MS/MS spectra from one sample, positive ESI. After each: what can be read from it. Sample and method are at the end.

{"id": "S1", "parent_mz": 335.2770, "charge_state": "1+", "Mz": [57.069, 70.073, 71.083, 83.084, 85.102, 89.059, 90.066, 99.117, 117.096, 133.086, 134.089, 151.096, 152.102, 177.114, 185.193, 207.187], "abundance": [42, 5, 9, 4, 22, 100, 6, 9, 4, 3, 9, 15, 4, 3, 2, 8], "ann": ["C4H9+", "", "", "C6H11+", "C6H13+", "", "", "C7H15+", "", "", "", "C6H15O4+", "", "", "", ""]}
Annotation: [M+H]+ of C18H38O5; a weak lead is 2-[2-[2-(2-decoxyethoxy)ethoxy]ethoxy]ethanol, CCCCCCCCCCOCCOCCOCCOCCO or something close to it. Class: Organooxygen compounds. Eluted at 2.4 min.
Chance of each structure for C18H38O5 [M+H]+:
  66% 2-[2-[2-(2-decoxyethoxy)ethoxy]ethoxy]ethanol, CCCCCCCCCCOCCOCCOCCOCCO
  34% not listed

{"id": "S2", "parent_mz": 335.2770, "charge_state": "1+", "Mz": [57.069, 67.051, 71.085, 85.099, 89.101], "abundance": [100, 6, 15, 12, 2], "ann": ["C4H9+", "", "C5H11+", "C6H13+", ""]}
Annotation: C18H39O5+; most likely C18H38O5 as [M+H]+. No structure assigned. This scan alone may not settle the call. Eluted at 2.4 min.
Chance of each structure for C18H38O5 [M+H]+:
  42% 2-[2-[2-(2-decoxyethoxy)ethoxy]ethoxy]ethanol, CCCCCCCCCCOCCOCCOCCOCCO
  5% 2-[2-[2-[2-(3-methylnonoxy)ethoxy]ethoxy]ethoxy]ethanol, CCCCCCC(C)CCOCCOCCOCCOCCO
  53% not listed

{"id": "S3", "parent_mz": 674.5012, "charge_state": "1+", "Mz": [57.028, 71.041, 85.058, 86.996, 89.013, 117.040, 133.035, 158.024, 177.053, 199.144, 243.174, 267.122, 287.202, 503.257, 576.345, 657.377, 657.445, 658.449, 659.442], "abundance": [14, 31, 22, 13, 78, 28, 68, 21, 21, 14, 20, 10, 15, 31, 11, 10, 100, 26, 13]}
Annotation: Tentative composition C33H72NO12+. This scan alone may not settle the call. Eluted at 2.4 min.

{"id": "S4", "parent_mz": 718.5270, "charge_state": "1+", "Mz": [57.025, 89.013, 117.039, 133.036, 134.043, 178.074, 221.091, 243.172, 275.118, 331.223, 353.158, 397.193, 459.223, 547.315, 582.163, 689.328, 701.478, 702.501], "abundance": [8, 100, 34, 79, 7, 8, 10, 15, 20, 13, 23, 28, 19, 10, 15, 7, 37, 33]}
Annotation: Tentative composition C35H76NO13+. This scan alone may not settle the call. Eluted at 2.4 min.

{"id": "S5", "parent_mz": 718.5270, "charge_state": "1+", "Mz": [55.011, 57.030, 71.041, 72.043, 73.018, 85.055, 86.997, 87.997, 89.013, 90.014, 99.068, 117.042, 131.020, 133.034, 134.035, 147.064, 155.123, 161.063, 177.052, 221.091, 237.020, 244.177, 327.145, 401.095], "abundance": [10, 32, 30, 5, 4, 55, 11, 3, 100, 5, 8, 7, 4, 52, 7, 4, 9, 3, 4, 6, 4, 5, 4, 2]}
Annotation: The ion is C35H76NO13+. This scan alone may not settle the call. Much of the strong signal is not assigned to this ion. Eluted at 2.4 min.

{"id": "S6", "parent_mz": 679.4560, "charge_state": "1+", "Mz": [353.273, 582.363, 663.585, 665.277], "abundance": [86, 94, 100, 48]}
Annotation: The ion is C33H68NaO12+. Another ion of the same compound would help confirm this. Eluted at 2.4 min.

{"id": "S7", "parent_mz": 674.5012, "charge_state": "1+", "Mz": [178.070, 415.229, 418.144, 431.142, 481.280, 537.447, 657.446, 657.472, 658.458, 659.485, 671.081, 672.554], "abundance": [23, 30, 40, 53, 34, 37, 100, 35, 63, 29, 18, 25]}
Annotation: Tentative composition C33H72NO12+. This scan alone may not settle the call. Eluted at 2.5 min.

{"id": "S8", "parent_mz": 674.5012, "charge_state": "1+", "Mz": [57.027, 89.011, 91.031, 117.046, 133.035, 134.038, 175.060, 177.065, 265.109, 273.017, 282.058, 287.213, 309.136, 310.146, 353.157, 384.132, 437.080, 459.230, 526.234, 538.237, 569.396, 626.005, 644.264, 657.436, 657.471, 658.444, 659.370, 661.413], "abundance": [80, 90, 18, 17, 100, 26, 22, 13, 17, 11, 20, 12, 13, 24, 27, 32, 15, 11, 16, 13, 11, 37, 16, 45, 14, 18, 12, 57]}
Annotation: Tentative composition C33H72NO12+. This scan alone may not settle the call. Eluted at 2.5 min.

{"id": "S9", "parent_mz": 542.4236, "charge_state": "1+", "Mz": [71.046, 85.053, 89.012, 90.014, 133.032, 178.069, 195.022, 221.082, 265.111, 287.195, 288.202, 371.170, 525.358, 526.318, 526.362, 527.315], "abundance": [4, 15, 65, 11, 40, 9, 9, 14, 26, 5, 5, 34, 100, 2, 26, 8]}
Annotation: The ion is C27H60NO9+. This scan alone may not settle the call. Eluted at 2.5 min.

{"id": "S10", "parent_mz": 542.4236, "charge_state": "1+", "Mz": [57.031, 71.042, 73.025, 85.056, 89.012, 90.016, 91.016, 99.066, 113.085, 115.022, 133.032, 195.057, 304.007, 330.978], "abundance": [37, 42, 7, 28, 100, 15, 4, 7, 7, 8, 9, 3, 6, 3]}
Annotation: Tentative composition C27H60NO9+. This scan alone may not settle the call. Much of the strong signal is not assigned to this ion. Eluted at 2.5 min.

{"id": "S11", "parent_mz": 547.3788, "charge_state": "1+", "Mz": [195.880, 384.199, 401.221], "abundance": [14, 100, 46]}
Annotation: Tentative composition C27H56NaO9+. Another ion of the same compound would help confirm this. Eluted at 2.5 min.

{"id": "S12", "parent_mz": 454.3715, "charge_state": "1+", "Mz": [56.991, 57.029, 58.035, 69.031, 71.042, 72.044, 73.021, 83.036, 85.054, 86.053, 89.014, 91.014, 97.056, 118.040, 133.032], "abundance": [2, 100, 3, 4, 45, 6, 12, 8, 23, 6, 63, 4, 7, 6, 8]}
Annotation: The ion is C23H52NO7+. This scan alone may not settle the call. Much of the strong signal is not assigned to this ion. Eluted at 2.5 min.

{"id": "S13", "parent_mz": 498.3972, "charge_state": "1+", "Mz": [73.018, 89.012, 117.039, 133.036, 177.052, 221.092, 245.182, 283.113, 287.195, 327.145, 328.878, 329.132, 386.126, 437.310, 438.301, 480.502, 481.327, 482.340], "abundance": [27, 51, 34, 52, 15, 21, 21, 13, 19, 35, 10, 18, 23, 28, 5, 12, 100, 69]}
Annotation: Tentative composition C25H56NO8+. This scan alone may not settle the call. Eluted at 2.5 min.

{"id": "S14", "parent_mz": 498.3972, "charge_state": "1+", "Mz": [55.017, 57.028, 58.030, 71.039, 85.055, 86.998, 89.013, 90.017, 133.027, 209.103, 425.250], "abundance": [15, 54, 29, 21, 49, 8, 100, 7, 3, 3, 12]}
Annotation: The ion is C25H56NO8+. This scan alone may not settle the call. Much of the strong signal is not assigned to this ion. Eluted at 2.5 min.

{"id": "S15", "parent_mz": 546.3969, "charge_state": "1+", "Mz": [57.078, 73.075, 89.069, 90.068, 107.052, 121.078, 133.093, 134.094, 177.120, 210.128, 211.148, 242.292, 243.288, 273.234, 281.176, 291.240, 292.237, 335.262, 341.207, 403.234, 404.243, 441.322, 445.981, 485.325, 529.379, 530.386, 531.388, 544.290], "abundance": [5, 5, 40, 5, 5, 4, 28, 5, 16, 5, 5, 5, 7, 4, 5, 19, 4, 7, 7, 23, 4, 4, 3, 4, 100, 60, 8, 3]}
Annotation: Tentative composition C29H56NO8+. This scan alone may not settle the call. Eluted at 2.5 min.

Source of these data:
Organism or sample type: Antarctic bacteria
MS platform: Agilent QTOF
Study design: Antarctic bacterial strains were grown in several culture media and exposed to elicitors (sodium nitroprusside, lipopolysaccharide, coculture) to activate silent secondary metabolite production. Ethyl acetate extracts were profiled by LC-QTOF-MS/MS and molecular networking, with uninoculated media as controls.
Medium: ISP2
Treatment: untreated control
Title: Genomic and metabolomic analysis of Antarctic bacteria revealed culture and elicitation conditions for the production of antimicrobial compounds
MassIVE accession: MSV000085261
